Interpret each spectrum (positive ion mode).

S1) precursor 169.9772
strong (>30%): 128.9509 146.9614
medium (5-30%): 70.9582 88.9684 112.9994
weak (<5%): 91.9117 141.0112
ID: Reads as inorganic or metal-containing ion. Observed at 6.4 min.

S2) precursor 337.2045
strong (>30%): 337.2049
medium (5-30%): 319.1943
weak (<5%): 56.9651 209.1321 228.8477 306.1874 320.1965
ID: Ranked ion formulas (unconfirmed): C17H29N4OS+ 0.30. Precursor loses H2O to 319.1943. Observed at 6.4 min.

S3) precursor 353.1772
strong (>30%): 333.1505 335.1659 [C20H20FN4+ (H2O lost)] 353.1766 [C20H22FN4O+ precursor]
medium (5-30%): 91.9119 133.0642 [C9H9O+] 215.0549 230.1366 331.1346
ID: C20H22FN4O+; most likely C20H21FN4O as [M+H]+. No structure assigned. A better scan would help confirm this. Observed at 6.5 min.

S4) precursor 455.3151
strong (>30%): 83.0492 [C5H7O+] 149.0963 [C10H13O+] 185.1314
medium (5-30%): 55.0547 [C4H7+] 93.0699 [C7H9+] 95.0857 [C7H11+] 107.0854 [C8H11+] 109.1014 [C8H13+] 119.0857 [C9H11+] 121.1012 [C9H13+] 133.1008 [C10H13+] 145.1009 [C11H13+] 147.1165 [C11H15+] 157.1011 [C12H13+] 159.1167 [C12H15+] 161.1322 [C12H17+] 173.1325 [C13H17+] 187.1482 [C14H19+] 191.1439 [C13H19O+] 199.1487 [C15H19+] 205.1596 [C14H21O+] 231.1397 233.1547 391.2984 [C28H39O+ (CH2O2 + H2O lost)] 409.3065 437.3040 [C29H41O3+ (H2O lost)]
weak (<5%): 171.1170 [C13H15+] 392.9241
ID: C29H43O4+; most likely C29H42O4 as [M+H]+. No structure assigned. Observed at 6.5 min.

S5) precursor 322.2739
strong (>30%): 62.0605 [C2H8NO+]
medium (5-30%): 81.0700 [C6H9+] 93.0699 [C7H9+] 95.0856 [C7H11+] 121.1013 [C9H13+] 135.1170 [C10H15+] 243.2103 [C18H27+ (C2H9NO2 lost)] 261.2214 [C18H29O+ (C2H7NO lost)] 322.2743 [C20H36NO2+ precursor]
weak (<5%): 67.0546 [C5H7+] 107.0855 [C8H11+] 109.1011 [C8H13+]
ID: A weak lead: NAE 18:3, C20H35NO2, [M+H]+. Observed at 6.5 min.

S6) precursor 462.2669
strong (>30%): 126.0220 [C2H8NO3S+] 208.0637 [C7H14NO4S+] 209.1319 [C16H17+] 227.1428 [C16H19O+] 319.2420 [C24H31+] 337.2528 [C24H33O+] 462.2654 [C26H40NO4S+ precursor]
medium (5-30%): 107.0856 [C8H11+] 157.1017 [C12H13+] 159.1173 [C12H15+] 185.1333 [C14H17+] 199.1483 [C15H19+] 213.1642 [C16H21+] 227.1789 [C17H23+] 228.0619 241.1943 [C18H25+] 444.3876
ID: Ion formula probably C26H40NO4S+. Observed at 6.6 min.

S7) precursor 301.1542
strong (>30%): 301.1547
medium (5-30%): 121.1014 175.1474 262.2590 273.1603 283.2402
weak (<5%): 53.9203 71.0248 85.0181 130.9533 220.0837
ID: Ion formula probably C17H21N2O3+. A better scan would help confirm this. Observed at 6.6 min.

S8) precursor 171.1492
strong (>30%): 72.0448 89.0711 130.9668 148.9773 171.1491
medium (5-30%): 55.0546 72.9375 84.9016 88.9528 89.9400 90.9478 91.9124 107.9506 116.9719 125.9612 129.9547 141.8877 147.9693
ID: Ion formula probably C9H19N2O+. Observed at 6.6 min.

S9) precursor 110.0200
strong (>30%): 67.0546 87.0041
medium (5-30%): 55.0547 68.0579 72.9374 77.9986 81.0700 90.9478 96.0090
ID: No confident match or formula. Observed at 6.7 min.

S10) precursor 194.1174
strong (>30%): 135.0440 [C8H7O2+ (C3H9N lost)] 194.1175 [C11H16NO2+ precursor]
medium (5-30%): 58.0656 [C3H8N+] 71.9522 111.9683
weak (<5%): 107.0491 [C7H7O+ (C4H9NO lost)]
ID: Tentatively (4-carboxyphenyl)methyl-trimethylazanium, C[N+](C)(C)Cc1ccc(C(=O)O)cc1 (C11H16NO2, [M]+). Observed at 6.8 min.
Structure candidates for C11H16NO2 [M]+, most likely first: (4-carboxyphenyl)methyl-trimethylazanium, C[N+](C)(C)Cc1ccc(C(=O)O)cc1: 0.58 | (3-carboxyphenyl)methyl-trimethylazanium, C[N+](C)(C)Cc1cccc(C(=O)O)c1: 0.06 | none of these: 0.36

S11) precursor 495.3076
strong (>30%): 98.9841 [H4O4P+] 155.0103 [C3H8O5P+]
medium (5-30%): 81.0701 [C6H9+] 95.0855 [C7H11+] 173.0205 [C3H10O6P+] 229.0468 [C6H14O7P+]
weak (<5%): 109.1012 [C8H13+]
ID: C24H48O8P+; most likely C24H47O8P as [M+H]+. No structure assigned. Likely class: Glycerophospholipids. Observed at 6.8 min.

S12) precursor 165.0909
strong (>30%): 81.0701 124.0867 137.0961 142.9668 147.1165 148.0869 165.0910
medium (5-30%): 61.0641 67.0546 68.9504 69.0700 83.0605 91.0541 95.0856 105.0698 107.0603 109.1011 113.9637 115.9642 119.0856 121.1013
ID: C10H13O2+; most likely C10H12O2 as [M+H]+. No structure assigned. Observed at 6.8 min.

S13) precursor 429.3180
strong (>30%): 115.0366 [C3H8NaO3+] 149.0961 [C10H13O+] 429.3192 [C22H46NaO6+ precursor]
weak (<5%): 177.0906
ID: Ion formula C22H46NaO6+; adduct and structure open. A better scan would help confirm this. Observed at 6.8 min.

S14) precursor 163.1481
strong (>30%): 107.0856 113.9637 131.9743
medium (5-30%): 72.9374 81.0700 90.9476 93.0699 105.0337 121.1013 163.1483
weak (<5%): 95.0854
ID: Ion formula C12H19+; adduct and structure open. A better scan would help confirm this. Much of the strong signal is not assigned to this ion. Observed at 6.9 min.

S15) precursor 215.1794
strong (>30%): 215.1792 [C16H23+ precursor]
medium (5-30%): 89.0266 107.0855 [C8H11+] 145.1005 [C11H13+ (C5H10 lost)] 149.9375 151.9380 159.1171 [C12H15+ (C4H8 lost)] 173.1322 [C13H17+ (C3H6 lost)]
ID: Ion formula C16H23+; adduct and structure open. A better scan would help confirm this. Observed at 6.9 min.

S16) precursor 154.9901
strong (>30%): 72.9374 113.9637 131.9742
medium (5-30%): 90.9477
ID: Reads as inorganic or metal-containing ion. Observed at 6.9 min.

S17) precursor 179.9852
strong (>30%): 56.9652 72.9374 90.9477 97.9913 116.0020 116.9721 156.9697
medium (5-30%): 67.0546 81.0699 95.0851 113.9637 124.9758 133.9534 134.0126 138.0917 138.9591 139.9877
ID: Reads as inorganic or metal-containing ion. Observed at 7.0 min.

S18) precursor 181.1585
strong (>30%): 55.0547 [C4H7+] 69.0702 [C5H9+] 81.0700 [C6H9+] 83.0856 [C6H11+ (C6H10O lost)] 116.9718 163.1482 [C12H19+ (H2O lost)] 181.1588 [C12H21O+ precursor]
medium (5-30%): 67.0546 [C5H7+] 83.0493 [C5H7O+ (C7H14 lost)] 93.0699 [C7H9+ (C5H12O lost)] 95.0854 [C7H11+ (C5H10O lost)] 97.0649 [C6H9O+ (C6H12 lost)] 97.1014 [C7H13+ (C5H8O lost)] 98.9614 107.0854 [C8H11+ (C4H10O lost)] 111.0803 [C7H11O+ (C5H10 lost)] 121.1014 [C9H13+ (C3H8O lost)] 135.1167 [C10H15+ (C2H6O lost)] 139.9876 140.0678 148.9618
weak (<5%): 57.0704 [C4H9+] 79.0545 [C6H7+] 85.0648 [C5H9O+ (C7H12 lost)] 109.1010 [C8H13+ (C4H8O lost)] 123.1169 [C9H15+ (C3H6O lost)] 125.0965 [C8H13O+ (C4H8 lost)] 140.9511
ID: Ion formula C12H21O+; adduct and structure open. Observed at 7.0 min.

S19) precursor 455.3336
strong (>30%): 115.0365 [C3H8NaO3+] 455.3342 [C24H48NaO6+ precursor]
weak (<5%): 363.2864 [C21H40NaO3+ (C3H8O3 lost)]
ID: C24H48NaO6+; most likely C24H48O6 as [M+Na]+. No structure assigned. Observed at 7.0 min.

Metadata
Organism or sample type: Mus musculus
Acquired on: Q Exactive
Study design: Male C57BL/6N mice were immunized with heat-killed Mycobacterium vaccae or vehicle, then kept under normal light:dark cycles or chronic disruption of rhythms, with some exposed to social defeat. Fecal metabolomes were profiled by LC-MS/MS on days -1, 48 and 62 to test effects of immunization and rhythm disruption.
Setting: chronic disruption of rhythms
Latitude and longitude as deposited: 40.10 N, 107.25 W
Strain: C57BL/6N
Time: day -1
Method: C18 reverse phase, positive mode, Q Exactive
Material: feces
Social defeat: SHC
Treatment: vehicle (borate-buffered saline)
Dataset: ONR Primary - Stool
Tags: GNPS, stool, sleep, metabolomics
